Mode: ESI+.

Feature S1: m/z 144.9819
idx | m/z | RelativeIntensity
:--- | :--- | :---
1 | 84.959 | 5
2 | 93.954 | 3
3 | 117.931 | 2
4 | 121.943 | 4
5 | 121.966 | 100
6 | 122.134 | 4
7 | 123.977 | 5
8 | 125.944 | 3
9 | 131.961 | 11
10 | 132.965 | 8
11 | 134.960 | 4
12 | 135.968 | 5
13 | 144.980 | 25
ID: Tentative composition C5H2N2NaS+. A better scan would help confirm this. Some main peaks are unassigned, so the spectrum may be mixed. It comes off at 7.4 min.

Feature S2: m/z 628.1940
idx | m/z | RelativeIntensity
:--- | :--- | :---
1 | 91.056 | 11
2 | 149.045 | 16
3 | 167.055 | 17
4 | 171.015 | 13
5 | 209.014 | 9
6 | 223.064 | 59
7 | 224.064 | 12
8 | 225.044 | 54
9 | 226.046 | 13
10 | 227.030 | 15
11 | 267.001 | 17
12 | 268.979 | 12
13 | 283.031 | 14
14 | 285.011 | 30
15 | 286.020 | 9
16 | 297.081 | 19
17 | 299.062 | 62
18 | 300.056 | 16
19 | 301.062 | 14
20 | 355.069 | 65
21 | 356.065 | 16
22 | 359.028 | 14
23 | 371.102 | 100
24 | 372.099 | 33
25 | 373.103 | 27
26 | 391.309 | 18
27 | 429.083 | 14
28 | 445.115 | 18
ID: Reads as siloxane background ion. A better scan would help confirm this. It comes off at 7.3 min.

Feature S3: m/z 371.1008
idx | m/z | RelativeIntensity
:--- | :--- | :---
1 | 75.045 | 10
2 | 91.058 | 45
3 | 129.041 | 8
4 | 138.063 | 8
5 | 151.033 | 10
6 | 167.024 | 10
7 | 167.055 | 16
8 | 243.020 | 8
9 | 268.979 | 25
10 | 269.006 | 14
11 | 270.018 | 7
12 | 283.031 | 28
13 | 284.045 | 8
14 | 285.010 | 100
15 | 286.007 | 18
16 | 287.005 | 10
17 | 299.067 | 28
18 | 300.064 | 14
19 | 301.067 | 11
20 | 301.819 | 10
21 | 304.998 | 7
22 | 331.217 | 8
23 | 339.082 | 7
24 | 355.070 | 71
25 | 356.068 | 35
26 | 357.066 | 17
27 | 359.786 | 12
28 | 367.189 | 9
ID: Reads as siloxane background ion. It comes off at 6.7 min.

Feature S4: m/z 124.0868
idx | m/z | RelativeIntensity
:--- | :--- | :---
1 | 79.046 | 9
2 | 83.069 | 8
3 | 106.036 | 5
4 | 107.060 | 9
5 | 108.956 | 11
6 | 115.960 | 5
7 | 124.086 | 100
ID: Ion C6H10N3+, likely [M+H]+ of C6H9N3; structure open. It comes off at 6.4 min.

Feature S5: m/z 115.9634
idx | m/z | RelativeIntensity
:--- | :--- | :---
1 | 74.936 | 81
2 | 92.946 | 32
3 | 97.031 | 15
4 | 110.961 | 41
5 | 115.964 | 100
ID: Reads as inorganic or metal-containing ion. A better scan would help confirm this. It comes off at 7.1 min.

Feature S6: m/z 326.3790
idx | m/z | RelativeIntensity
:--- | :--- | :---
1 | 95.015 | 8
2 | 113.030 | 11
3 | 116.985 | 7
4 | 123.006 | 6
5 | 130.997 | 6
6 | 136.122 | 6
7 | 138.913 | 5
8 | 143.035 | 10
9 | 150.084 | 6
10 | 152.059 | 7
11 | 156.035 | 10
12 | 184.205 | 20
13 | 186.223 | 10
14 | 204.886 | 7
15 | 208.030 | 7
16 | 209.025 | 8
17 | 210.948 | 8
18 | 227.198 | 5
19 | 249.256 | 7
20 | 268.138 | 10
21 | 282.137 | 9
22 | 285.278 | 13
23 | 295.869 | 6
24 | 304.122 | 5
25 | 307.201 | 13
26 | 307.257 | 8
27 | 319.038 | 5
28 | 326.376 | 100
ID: Tentative composition C22H48N+. It comes off at 5.1 min.

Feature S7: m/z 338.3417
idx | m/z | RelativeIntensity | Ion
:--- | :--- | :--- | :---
1 | 81.070 | 9 | C6H9+
2 | 83.085 | 9 | C6H11+
3 | 86.060 | 4 | C4H8NO+
4 | 95.084 | 5 | 
5 | 97.101 | 22 | C7H13+
6 | 100.075 | 10 | C5H10NO+
7 | 109.101 | 6 | C8H13+
8 | 111.116 | 7 | C8H15+
9 | 114.090 | 6 | C6H12NO+
10 | 121.102 | 8 | C9H13+
11 | 123.116 | 5 | C9H15+
12 | 125.094 | 5 | C8H13O+
13 | 128.109 | 5 | 
14 | 135.114 | 5 | 
15 | 137.138 | 5 | 
16 | 142.124 | 5 | 
17 | 149.132 | 7 | C11H17+
18 | 170.154 | 4 | C10H20NO+
19 | 198.185 | 4 | C12H24NO+
20 | 212.201 | 4 | C13H26NO+
21 | 254.248 | 4 | C16H32NO+ loss of C6H12
22 | 268.270 | 4 | 
23 | 282.281 | 6 | 
24 | 303.308 | 14 | 
25 | 304.302 | 4 | C21H38N+ loss of CH6O
26 | 321.316 | 30 | C22H41O+ loss of NH3
27 | 322.321 | 10 | 
28 | 338.341 | 100 | precursor
ID: Tentatively the lipid FA 22:1 amide (C22H43NO, [M+H]+). It comes off at 7.7 min.

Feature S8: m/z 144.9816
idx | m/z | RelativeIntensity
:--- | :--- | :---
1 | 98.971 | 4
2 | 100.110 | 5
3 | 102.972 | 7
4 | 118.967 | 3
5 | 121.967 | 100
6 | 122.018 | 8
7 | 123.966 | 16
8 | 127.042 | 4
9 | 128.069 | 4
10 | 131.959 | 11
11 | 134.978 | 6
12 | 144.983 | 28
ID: Reads as inorganic or metal-containing ion. It comes off at 6.6 min.

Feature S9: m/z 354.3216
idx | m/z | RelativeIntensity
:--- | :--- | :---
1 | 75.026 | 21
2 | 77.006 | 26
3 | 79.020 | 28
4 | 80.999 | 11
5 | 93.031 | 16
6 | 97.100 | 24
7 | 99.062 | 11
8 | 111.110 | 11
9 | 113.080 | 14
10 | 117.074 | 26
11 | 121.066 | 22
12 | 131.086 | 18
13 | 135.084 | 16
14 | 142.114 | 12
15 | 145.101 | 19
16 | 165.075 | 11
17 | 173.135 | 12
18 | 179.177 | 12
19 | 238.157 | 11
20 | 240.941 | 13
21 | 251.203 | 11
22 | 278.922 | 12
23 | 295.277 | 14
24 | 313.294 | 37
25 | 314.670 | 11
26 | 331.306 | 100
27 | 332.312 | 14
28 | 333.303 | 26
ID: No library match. No confident formula. It comes off at 5.1 min.

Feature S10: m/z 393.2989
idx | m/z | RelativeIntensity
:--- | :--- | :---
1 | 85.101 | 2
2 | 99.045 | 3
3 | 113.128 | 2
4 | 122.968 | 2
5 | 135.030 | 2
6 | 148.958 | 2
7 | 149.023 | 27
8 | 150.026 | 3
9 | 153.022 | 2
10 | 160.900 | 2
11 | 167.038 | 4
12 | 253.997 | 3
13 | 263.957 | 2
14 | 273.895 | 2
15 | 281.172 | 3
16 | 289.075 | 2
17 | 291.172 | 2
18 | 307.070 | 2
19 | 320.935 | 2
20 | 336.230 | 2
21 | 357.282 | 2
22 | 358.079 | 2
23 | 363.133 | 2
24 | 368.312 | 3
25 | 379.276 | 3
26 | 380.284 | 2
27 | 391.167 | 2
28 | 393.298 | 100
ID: Tentative composition C22H42NaO4+. The call may need more than this one scan. It comes off at 7.6 min.

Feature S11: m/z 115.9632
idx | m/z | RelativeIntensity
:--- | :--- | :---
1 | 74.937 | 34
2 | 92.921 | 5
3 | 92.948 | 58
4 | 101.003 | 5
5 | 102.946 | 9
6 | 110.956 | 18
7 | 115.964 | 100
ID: Reads as inorganic or metal-containing ion. It comes off at 7.5 min.

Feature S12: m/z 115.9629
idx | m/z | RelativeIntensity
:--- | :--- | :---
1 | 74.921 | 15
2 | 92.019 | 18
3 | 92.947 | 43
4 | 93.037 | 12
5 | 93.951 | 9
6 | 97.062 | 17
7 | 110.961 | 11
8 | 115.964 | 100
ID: Reads as inorganic or metal-containing ion. A better scan would help confirm this. It comes off at 6.4 min.

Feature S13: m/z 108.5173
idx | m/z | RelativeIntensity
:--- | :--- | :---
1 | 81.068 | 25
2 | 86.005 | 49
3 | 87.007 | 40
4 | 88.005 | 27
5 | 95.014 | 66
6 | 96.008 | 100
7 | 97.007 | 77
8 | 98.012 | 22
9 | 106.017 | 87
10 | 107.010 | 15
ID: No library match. No confident formula. It comes off at 6.7 min.

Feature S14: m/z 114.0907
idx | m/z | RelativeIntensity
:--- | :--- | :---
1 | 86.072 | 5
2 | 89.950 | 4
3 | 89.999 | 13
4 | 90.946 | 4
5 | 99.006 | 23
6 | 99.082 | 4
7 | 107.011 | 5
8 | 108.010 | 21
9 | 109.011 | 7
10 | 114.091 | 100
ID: Composition C6H12NO+; not identified further. It comes off at 7.8 min.

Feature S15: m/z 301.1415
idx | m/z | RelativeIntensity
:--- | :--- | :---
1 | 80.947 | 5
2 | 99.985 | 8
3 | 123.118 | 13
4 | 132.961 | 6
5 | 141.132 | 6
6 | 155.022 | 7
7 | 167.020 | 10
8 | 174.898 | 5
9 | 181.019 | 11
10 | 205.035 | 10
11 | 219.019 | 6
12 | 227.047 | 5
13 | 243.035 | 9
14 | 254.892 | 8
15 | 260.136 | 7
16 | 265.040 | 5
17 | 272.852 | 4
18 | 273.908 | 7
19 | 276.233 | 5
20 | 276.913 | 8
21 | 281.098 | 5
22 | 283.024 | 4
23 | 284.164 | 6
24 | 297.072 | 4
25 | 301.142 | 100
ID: Tentative composition C16H22NaO4+. A better scan would help confirm this. It comes off at 5.1 min.

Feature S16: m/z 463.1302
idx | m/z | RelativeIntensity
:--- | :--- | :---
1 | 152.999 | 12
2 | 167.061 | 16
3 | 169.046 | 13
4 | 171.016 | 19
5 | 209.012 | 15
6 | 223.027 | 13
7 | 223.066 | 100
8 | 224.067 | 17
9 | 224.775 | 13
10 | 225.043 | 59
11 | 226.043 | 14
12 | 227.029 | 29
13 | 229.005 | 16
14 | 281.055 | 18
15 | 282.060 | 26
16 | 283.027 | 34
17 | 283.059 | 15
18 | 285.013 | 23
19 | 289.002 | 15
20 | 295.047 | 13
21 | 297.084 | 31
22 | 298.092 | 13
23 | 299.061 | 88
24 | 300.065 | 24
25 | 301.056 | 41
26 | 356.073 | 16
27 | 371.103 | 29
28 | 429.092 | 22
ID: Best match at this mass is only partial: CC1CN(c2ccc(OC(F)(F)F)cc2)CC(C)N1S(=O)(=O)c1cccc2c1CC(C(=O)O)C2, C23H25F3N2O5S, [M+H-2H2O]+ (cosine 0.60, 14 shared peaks). No confident formula. It comes off at 5.9 min.

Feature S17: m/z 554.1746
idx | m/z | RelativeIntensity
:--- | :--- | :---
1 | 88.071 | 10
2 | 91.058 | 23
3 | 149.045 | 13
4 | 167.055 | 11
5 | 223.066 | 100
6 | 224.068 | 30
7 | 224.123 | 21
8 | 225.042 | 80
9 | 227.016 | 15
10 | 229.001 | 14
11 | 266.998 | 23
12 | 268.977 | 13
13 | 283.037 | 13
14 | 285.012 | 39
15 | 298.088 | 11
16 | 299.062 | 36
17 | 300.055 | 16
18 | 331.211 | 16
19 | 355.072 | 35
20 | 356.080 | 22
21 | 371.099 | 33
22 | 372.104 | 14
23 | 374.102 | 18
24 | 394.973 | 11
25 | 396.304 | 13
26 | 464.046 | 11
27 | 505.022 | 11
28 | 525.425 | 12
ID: Reads as siloxane background ion. A better scan would help confirm this. It comes off at 6.7 min.

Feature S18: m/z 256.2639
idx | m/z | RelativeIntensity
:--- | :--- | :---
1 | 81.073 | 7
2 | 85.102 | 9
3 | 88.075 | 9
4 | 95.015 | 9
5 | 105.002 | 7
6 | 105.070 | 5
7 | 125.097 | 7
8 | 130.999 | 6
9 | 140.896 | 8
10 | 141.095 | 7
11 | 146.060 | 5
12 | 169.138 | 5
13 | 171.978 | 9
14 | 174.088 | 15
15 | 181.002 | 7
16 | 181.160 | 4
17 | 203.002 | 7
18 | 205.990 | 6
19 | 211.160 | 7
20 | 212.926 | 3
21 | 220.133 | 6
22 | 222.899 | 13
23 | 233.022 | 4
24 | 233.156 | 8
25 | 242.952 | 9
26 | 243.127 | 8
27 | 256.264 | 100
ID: Tentative composition C16H34NO+. A better scan would help confirm this. It comes off at 6.1 min.

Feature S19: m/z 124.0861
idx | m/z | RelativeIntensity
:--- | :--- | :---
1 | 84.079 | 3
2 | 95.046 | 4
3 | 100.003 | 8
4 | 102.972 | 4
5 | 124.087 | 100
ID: Composition C6H10N3+; not identified further. A better scan would help confirm this. It comes off at 6.8 min.

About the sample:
Acquired on: maXis 4G
Sample metadata: run type: blank
Title: AMG Bloom Attack
Keywords: bacteria, cultures, bloom
